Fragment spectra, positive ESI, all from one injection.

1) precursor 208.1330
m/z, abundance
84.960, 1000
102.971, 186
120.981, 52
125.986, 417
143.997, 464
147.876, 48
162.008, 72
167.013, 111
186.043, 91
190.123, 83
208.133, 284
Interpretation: Ion formula probably C12H18NO2+. The call may need more than this one scan. Some main peaks are unassigned, so the spectrum may be mixed. The spectrum may be mixed. Observed at 357 s. CE 30.

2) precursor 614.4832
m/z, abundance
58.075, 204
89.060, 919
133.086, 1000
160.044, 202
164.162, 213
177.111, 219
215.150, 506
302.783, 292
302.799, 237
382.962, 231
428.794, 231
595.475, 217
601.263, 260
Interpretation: Ion C31H68NO10+, likely [M+NH4]+ of C31H64O10; structure open. Observed at 361 s. CE 30.

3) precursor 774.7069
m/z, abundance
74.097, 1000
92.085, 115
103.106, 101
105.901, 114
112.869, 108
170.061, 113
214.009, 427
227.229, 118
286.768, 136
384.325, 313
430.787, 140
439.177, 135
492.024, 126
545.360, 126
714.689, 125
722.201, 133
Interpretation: Neutral losses: C2H4O2 to 714.689. No formula scored well. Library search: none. Observed at 358 s. CE 30.

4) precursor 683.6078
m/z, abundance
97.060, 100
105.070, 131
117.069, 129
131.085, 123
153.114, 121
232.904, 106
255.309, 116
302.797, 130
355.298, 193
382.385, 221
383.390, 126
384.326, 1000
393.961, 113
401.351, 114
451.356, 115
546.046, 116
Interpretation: No formula scored well. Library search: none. Observed at 359 s. CE 30.

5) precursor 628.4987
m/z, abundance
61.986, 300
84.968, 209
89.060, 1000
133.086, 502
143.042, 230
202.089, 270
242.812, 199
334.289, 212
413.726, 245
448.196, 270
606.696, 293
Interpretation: Ion formula probably C32H70NO10+. Observed at 353 s. CE 30.

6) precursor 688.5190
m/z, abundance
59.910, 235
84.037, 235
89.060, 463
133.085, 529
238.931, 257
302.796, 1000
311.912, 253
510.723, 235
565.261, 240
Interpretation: Ion formula probably C34H74NO12+. Some main peaks are unassigned, so the spectrum may be mixed. Observed at 356 s. CE 30.

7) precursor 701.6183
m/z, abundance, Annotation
92.005, 26, 
105.070, 62, C8H9+
117.070, 65, C9H9+
117.890, 30, 
122.097, 27, 
131.085, 50, C10H11+
145.101, 29, 
158.112, 29, 
186.186, 26, 
187.147, 33, 
201.163, 34, 
208.071, 28, 
281.134, 30, 
302.787, 111, 
355.299, 162, C25H39O+
367.299, 44, C26H39O+
384.325, 1000, 
384.353, 66, 
401.352, 235, 
421.477, 26, 
452.031, 27, 
654.386, 33, 
Interpretation: Ion formula probably C44H81N2O4+. (p = 0.67). Observed at 358 s. CE 30.
Structure candidates for C44H80N2O4 [M+H]+, most likely first: CCCCCCC(O)CCCCCCCCCCC(=O)NCc1cccc(CNC(=O)CCCCCCCCCCC(O)CCCCCC)c1 (32%) | something else (68%)

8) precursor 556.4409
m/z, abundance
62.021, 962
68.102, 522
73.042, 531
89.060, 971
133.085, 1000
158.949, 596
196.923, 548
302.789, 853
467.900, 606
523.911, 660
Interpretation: Ion C28H62NO9+, likely [M+NH4]+ of C28H58O9; structure open. Some main peaks are unassigned, so the spectrum may be mixed. Observed at 354 s. CE 30.

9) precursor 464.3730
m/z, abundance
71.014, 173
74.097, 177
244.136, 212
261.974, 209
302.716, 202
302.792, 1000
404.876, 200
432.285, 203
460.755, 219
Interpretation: Ion formula probably C28H50NO4+. A better scan would help confirm this. Some main peaks are unassigned, so the spectrum may be mixed. Observed at 355 s. CE 30.

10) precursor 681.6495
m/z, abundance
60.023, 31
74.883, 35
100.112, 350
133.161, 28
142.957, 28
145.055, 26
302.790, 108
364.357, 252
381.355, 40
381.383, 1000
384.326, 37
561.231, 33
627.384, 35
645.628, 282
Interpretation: Composition C42H85N2O4+; not identified further. Observed at 355 s. CE 30.

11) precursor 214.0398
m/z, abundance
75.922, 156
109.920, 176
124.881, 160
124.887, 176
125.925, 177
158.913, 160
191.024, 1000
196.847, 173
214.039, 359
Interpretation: Likely inorganic or metal-containing ion. (p = 0.65) The spectrum may be mixed. Observed at 357 s. CE 30.

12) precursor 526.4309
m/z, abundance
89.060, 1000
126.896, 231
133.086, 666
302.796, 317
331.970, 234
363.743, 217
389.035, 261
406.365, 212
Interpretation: No formula scored well. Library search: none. Observed at 353 s. CE 30.

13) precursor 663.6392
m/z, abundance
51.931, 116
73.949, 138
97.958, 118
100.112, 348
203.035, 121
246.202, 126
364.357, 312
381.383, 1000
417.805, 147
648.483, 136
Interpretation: Ion formula probably C42H83N2O3+. Another ion of the same compound would help confirm this. Observed at 362 s. CE 30.

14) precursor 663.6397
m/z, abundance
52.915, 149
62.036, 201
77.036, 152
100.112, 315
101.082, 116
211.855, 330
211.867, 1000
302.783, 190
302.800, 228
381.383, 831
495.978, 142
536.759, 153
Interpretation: No formula scored well. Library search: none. Observed at 351 s. CE 30.

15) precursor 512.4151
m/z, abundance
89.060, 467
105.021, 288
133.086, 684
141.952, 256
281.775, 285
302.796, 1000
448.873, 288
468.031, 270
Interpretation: Ion formula probably C26H58NO8+. Some main peaks are unassigned, so the spectrum may be mixed. Observed at 356 s. CE 30.

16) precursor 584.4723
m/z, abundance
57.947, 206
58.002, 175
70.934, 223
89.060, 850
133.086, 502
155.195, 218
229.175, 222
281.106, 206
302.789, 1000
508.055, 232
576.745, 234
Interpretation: Ion formula probably C30H66NO9+. Some main peaks are unassigned, so the spectrum may be mixed. Observed at 353 s. CE 30.

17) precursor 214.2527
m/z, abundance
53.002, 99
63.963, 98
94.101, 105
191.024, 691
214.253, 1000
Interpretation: Ion formula probably C14H32N+. The spectrum may be mixed. Observed at 353 s. CE 30.

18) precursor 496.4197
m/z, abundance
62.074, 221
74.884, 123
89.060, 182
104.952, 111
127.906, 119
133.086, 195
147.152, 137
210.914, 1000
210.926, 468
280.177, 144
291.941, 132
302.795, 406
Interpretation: No formula scored well. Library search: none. Observed at 356 s. CE 30.

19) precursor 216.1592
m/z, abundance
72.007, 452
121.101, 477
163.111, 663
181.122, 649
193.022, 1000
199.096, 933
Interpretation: Ion formula probably C11H22NO3+. The call may need more than this one scan. The spectrum may be mixed. Observed at 354 s. CE 30.

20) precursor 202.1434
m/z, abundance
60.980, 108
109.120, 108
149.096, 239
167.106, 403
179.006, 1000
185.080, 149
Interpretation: Ion C10H20NO3+, likely [M+NH4]+ of C10H16O3; structure open. The spectrum may be mixed. Observed at 352 s. CE 30.

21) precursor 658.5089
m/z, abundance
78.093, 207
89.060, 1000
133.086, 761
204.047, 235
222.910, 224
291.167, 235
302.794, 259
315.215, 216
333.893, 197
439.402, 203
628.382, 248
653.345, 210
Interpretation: Ion C33H72NO11+, likely [M+NH4]+ of C33H68O11; structure open. Observed at 352 s. CE 30.

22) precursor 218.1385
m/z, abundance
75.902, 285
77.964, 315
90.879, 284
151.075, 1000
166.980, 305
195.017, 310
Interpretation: Ion formula probably C10H20NO4+. A better scan would help confirm this. The spectrum may be mixed. Observed at 354 s. CE 30.

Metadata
MS platform: Thermo Q Exactive HF-X Orbitrap
Method: data-dependent MS2, positive mode
Run type: pooled QC
Sample: chromatography: Reversed phase; Thermo Accucore C30 (150 x 2.1mm,2.6um); material: Hep3B Cells
Project: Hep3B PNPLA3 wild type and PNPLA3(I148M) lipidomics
